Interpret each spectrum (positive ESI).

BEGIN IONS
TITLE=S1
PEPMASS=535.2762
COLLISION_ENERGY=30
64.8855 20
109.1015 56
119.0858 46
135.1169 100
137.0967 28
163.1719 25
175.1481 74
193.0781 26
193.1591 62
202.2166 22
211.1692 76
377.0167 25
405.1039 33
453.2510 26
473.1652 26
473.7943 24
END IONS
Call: Neutral losses: C12H20O10 to 211.1692. Fragments with one fitting formula: 137.0967 C9H13O+, 119.0858 C9H11+, 109.1015 C8H13+.

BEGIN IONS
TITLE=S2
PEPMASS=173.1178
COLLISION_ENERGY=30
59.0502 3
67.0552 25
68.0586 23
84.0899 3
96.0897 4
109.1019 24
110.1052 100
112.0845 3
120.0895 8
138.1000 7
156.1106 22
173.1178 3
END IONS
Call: Ion formula probably C9H17O3+. Some main peaks are unassigned, so the spectrum may be mixed.

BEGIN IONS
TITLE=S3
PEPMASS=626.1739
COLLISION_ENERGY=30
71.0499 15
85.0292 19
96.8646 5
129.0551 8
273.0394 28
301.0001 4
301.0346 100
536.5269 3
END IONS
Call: Fragments with one fitting formula: 129.0551 C6H9O3+, 85.0292 C4H5O2+, 71.0499 C4H7O+.

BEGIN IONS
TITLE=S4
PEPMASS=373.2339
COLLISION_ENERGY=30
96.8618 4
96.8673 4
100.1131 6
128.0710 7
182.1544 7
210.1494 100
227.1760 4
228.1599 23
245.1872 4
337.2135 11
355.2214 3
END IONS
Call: [M+H]+ of C18H32N2O6; best candidate, uncertain: O=C(O)CCCCC(=O)NCCCCCCNC(=O)CCCCC(=O)O. (p = 0.67).
Possible structures for C18H32N2O6 [M+H]+ (probability): 0.67 O=C(O)CCCCC(=O)NCCCCCCNC(=O)CCCCC(=O)O; 0.04 CC1(C)OC(=O)N(CCCCCCN2C(=O)OC(C)(C)C2(C)O)C1(C)O; 0.29 something else
Peaks: 100.1131: C6H14N+; 128.0710: C6H10NO2+; 182.1544: C11H20NO+; 210.1494: C12H20NO2+; 227.1760: C12H23N2O2+; 228.1599: C12H22NO3+; 337.2135: C18H29N2O4+ loss of 2 H2O

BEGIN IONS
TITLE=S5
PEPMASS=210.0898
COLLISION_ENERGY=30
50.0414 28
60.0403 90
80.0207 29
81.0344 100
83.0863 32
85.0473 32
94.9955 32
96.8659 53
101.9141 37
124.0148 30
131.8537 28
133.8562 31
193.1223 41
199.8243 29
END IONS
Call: Composition C9H17KNO2+; not identified further. Another ion of the same compound would help confirm this. Some main peaks are unassigned, so the spectrum may be mixed.

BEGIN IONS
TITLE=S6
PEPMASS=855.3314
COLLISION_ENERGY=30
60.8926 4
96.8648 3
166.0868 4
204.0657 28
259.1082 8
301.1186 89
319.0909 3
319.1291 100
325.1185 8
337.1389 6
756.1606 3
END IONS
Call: C41H51N4O16+; most likely C41H50N4O16 as [M+H]+. No structure assigned. (p = 0.76).
Peaks: 166.0868: C9H12NO2+; 204.0657: C11H10NO3+; 259.1082: C14H15N2O3+; 319.1291: C13H21NO8+•

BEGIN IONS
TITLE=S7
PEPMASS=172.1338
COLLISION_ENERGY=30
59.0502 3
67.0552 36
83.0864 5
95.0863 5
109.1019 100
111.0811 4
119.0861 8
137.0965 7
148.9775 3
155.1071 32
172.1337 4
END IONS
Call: C9H18NO2+; most likely C9H14O2 as [M+NH4]+. No structure assigned. (p = 0.81).
Peaks: 67.0552: C5H7+; 83.0864: C6H11+ loss of C3H7NO2; 95.0863: C7H11+ loss of C2H7NO2; 109.1019: C8H13+ loss of CH5NO2; 119.0861: C9H11+ loss of 2 H2O + NH3; 137.0965: C9H13O+ loss of H2O + NH3; 155.1071: C9H15O2+ loss of NH3; 172.1337: C9H18NO2+ precursor

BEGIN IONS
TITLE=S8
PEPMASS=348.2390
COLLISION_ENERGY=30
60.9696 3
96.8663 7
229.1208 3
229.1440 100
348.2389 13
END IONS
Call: Tentative formulas, best first: C17H34NO6+ (score 0.21, explains 35%).

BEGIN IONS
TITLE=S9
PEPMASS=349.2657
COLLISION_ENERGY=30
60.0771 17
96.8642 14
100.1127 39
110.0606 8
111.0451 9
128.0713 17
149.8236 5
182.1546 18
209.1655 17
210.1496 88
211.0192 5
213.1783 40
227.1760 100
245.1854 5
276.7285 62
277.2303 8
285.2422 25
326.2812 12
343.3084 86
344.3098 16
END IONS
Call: Fragments with one fitting formula: 128.0713 C6H10NO2+, 111.0451 C6H7O2+, 110.0606 C6H8NO+, 100.1127 C6H14N+.

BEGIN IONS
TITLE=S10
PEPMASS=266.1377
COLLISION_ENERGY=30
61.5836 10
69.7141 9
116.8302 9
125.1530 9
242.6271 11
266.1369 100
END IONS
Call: Composition C12H21NNaO4+; not identified further. Another ion of the same compound would help confirm this.

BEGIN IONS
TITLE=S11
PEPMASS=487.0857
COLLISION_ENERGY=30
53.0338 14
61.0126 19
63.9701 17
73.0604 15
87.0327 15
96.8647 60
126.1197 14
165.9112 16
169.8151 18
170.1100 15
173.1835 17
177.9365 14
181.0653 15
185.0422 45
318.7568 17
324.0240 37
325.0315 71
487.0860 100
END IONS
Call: Composition C21H20NaO12+; not identified further.

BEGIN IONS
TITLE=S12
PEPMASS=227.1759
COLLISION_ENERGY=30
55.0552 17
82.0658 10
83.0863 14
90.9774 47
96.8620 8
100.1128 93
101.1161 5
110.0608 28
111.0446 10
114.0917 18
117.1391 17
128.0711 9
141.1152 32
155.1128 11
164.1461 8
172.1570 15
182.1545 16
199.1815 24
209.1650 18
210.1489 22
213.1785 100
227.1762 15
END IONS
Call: Composition C12H23N2O2+; not identified further. (p = 0.99).
Peaks: 55.0552: C4H7+; 82.0658: C5H8N+; 83.0863: C6H11+; 100.1128: C6H14N+; 110.0608: C6H8NO+; 111.0446: C6H7O2+; 114.0917: C6H12NO+; 117.1391: C6H17N2+; 128.0711: C6H10NO2+ loss of C6H13N; 182.1545: C11H20NO+ loss of CH3NO; 199.1815: C11H23N2O+ loss of CO; 209.1650: C12H21N2O+ loss of H2O; 227.1762: C12H23N2O2+ precursor

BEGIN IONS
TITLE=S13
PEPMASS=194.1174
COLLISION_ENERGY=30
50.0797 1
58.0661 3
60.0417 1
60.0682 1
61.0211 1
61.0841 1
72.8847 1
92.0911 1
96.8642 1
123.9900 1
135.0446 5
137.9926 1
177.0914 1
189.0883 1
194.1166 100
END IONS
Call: Neutral losses: NH3 to 177.0914, C3H9N to 135.0446.

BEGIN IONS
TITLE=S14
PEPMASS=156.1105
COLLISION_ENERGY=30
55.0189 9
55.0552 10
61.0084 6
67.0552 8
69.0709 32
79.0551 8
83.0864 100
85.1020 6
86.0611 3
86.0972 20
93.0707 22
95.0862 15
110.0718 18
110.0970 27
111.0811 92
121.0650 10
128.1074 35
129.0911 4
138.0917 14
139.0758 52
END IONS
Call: Fragments with one fitting formula: 110.0718 C5H8N3+, 86.0972 C5H12N+.

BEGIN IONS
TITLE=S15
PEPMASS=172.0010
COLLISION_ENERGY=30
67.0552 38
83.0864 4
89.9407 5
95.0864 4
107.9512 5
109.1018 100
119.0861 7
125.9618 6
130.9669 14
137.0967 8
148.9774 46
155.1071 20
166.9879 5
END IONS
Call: Reads as inorganic or metal-containing ion. (p = 0.80).
